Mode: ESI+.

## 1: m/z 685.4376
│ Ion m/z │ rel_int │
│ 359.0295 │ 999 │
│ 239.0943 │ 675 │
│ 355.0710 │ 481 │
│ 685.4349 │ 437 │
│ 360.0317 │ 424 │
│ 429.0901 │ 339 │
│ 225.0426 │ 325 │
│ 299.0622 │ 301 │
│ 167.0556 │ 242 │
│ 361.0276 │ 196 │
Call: Reads as siloxane background ion. Observed at 10.6 min.

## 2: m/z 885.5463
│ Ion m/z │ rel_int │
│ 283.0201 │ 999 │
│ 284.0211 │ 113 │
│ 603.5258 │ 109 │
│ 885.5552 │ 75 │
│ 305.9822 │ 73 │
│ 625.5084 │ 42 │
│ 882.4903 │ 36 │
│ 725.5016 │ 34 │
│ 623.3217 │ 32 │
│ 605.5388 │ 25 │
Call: C45H83NaO13P+; most likely C45H83O13P as [M+Na]+. No structure assigned. Class: Glycerophospholipids. A better scan would help confirm this. Observed at 9.8 min.
Assigned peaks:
  m/z 885.5552 precursor
  m/z 283.0201 C6H13NaO9P+

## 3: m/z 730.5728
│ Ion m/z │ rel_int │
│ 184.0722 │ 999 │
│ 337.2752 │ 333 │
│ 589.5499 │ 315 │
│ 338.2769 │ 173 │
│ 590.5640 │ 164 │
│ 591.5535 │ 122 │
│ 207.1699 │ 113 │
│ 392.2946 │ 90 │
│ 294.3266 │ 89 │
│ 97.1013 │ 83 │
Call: The ion is C41H81NO7P+. Observed at 9.9 min.

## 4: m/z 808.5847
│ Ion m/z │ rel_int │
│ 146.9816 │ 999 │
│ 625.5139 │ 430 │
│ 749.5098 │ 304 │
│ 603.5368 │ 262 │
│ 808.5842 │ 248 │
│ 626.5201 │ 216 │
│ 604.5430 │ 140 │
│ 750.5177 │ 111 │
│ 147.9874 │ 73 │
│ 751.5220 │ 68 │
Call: The ion is C44H84NNaO8P+. Class: Glycerophospholipids. Observed at 11.4 min.
Assigned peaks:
  m/z 808.5842 precursor
  m/z 751.5220 C41H77NaO8P+ loss of C3H7N
  m/z 750.5177 C41H76NaO8P+•
  m/z 749.5098 C41H75NaO8P+ loss of C3H9N
  m/z 146.9816 C2H5NaO4P+

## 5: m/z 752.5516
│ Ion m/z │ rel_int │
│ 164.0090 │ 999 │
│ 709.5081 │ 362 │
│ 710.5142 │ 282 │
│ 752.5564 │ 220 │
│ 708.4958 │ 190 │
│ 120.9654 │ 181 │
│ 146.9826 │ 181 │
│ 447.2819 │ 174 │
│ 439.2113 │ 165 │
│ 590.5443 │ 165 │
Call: Ion formula probably C41H80NNaO7P+. Observed at 9.9 min.
Assigned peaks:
  m/z 752.5564 precursor
  m/z 710.5142 C38H74NNaO7P+ loss of C3H6
  m/z 708.4958 C38H72NNaO7P+ loss of C3H8
  m/z 164.0090 C2H8NNaO4P+
  m/z 146.9826 C2H5NaO4P+

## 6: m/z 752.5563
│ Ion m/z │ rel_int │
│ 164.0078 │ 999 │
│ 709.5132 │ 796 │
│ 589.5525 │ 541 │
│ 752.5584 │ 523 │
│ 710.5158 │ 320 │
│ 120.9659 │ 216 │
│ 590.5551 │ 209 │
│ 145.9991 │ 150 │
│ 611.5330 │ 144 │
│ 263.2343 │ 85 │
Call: C41H80NNaO7P+; most likely C41H80NO7P as [M+Na]+. No structure assigned. Class: Glycerophospholipids. Observed at 12.1 min.
Assigned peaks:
  m/z 752.5584 precursor
  m/z 709.5132 C39H75NaO7P+ loss of C2H5N
  m/z 589.5525 C37H74NaO3+
  m/z 263.2343 C16H32NaO+
  m/z 164.0078 C2H8NNaO4P+

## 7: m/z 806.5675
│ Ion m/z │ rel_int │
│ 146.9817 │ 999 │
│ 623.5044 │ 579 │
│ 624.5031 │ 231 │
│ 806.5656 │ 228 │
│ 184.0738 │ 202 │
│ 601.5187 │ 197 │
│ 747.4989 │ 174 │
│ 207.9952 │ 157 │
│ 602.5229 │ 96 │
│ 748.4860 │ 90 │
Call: Ion formula probably C44H82NNaO8P+. Class: Glycerophospholipids. Observed at 6.7 min.
Assigned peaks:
  m/z 806.5656 precursor
  m/z 748.4860 C40H72NNaO8P+ loss of C4H10
  m/z 747.4989 C41H73NaO8P+ loss of C3H9N
  m/z 146.9817 C2H5NaO4P+

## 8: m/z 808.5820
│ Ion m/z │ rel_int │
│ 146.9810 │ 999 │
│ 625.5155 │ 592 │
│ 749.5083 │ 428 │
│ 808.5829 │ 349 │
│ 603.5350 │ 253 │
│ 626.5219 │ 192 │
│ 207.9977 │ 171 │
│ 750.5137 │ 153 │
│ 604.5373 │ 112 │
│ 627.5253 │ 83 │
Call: The ion is C44H84NNaO8P+. Class: Glycerophospholipids. Observed at 12.1 min.
Assigned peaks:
  m/z 808.5829 precursor
  m/z 749.5083 C41H75NaO8P+ loss of C3H9N
  m/z 207.9977 C3H8NNaO6P+

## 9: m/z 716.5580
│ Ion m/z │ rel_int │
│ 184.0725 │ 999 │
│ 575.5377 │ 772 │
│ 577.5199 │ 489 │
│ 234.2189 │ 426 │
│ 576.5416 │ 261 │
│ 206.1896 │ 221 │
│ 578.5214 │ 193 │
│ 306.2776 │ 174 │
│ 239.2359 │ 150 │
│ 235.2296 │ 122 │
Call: Ion formula probably C40H79NO7P+. Observed at 8.3 min.
Assigned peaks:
  m/z 577.5199 C37H69O4+
  m/z 575.5377 C38H71O3+
  m/z 206.1896 C14H24N+
  m/z 184.0725 C9H12O4+•

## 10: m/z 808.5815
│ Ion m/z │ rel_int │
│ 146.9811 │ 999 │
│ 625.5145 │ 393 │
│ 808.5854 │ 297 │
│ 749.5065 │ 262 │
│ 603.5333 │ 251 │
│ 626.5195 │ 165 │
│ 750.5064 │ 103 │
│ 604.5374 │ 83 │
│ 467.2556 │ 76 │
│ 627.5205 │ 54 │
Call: The ion is C44H84NNaO8P+. Class: Glycerophospholipids. Observed at 10.8 min.
Assigned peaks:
  m/z 808.5854 precursor
  m/z 750.5064 C40H74NNaO8P+ loss of C4H10
  m/z 749.5065 C41H75NaO8P+ loss of C3H9N
  m/z 467.2556 C23H41NaO6P+
  m/z 146.9811 C2H5NaO4P+

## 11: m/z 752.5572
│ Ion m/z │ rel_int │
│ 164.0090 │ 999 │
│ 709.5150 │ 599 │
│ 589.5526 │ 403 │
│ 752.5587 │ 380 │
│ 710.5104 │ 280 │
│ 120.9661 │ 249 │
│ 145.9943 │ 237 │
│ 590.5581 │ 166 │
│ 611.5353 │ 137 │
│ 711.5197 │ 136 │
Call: C41H80NNaO7P+; most likely C41H80NO7P as [M+Na]+. No structure assigned. Class: Glycerophospholipids. Observed at 11.6 min.
Assigned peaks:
  m/z 752.5587 precursor
  m/z 710.5104 C38H74NNaO7P+ loss of C3H6
  m/z 709.5150 C39H75NaO7P+ loss of C2H5N
  m/z 611.5353 C39H72NaO3+
  m/z 589.5526 C37H74NaO3+
  m/z 164.0090 C2H8NNaO4P+

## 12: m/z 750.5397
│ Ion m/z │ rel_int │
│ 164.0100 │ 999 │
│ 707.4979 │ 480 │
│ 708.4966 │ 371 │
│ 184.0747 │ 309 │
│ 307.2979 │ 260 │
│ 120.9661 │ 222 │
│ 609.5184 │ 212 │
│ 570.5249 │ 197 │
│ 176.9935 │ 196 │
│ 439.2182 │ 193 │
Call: Ion formula probably C41H78NNaO7P+. Class: Glycerophospholipids. Observed at 9.3 min.
Assigned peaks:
  m/z 708.4966 C38H72NNaO7P+ loss of C3H6
  m/z 707.4979 C39H73NaO7P+ loss of C2H5N
  m/z 307.2979 C19H40NaO+
  m/z 176.9935 C3H7NaO5P+

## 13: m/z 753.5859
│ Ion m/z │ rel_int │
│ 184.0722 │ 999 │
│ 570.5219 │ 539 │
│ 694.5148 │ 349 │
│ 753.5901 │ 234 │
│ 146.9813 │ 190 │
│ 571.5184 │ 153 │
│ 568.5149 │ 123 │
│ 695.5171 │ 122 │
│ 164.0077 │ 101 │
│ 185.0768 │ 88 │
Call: Ion formula probably C41H83N2NaO6P+. Class: Sphingolipids. Observed at 8.1 min.
Assigned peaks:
  m/z 753.5901 precursor
  m/z 694.5148 C38H74NNaO6P+ loss of C3H9N
  m/z 571.5184 C35H68N2NaO2+
  m/z 570.5219 C36H69NNaO2+
  m/z 164.0077 C2H8NNaO4P+

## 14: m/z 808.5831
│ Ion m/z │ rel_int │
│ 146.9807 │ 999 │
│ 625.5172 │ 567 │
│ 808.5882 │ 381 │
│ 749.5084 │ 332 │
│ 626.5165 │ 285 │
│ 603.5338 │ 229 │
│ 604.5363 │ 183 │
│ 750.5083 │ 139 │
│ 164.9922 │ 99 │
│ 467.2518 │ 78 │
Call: The ion is C44H84NNaO8P+. Class: Glycerophospholipids. Observed at 10.2 min.
Assigned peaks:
  m/z 808.5882 precursor
  m/z 750.5083 C40H74NNaO8P+ loss of C4H10
  m/z 749.5084 C41H75NaO8P+ loss of C3H9N
  m/z 467.2518 C23H41NaO6P+
  m/z 164.9922 C2H7NaO5P+

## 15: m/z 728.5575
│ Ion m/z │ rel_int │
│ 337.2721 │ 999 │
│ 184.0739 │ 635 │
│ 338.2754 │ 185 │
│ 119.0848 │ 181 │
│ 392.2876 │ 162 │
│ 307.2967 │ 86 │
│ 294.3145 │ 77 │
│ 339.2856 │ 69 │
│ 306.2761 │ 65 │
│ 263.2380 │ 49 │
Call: The ion is C41H79NO7P+. A better scan would help confirm this. Observed at 9.3 min.

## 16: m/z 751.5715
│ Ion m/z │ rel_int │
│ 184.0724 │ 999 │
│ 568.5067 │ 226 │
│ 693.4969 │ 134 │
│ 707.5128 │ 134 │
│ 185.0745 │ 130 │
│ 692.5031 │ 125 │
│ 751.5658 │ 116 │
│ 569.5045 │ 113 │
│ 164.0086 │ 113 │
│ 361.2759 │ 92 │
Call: Ion formula probably C43H80N2O6P+. Observed at 7.6 min.

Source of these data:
Instrument: maXis
Study design: Fungus gardens of the ant Trachymyrmex septentrionalis colonized with the fungal strain JKS1884 were deconstructed into many sub-samples and extracted for metabolomics. The design maps chemistry across fungus garden pieces, with ants, blanks and standards as controls.
Run details: method: C18 reverse phase, ESI positive, maXis Q-TOF; run type: blank
Dataset: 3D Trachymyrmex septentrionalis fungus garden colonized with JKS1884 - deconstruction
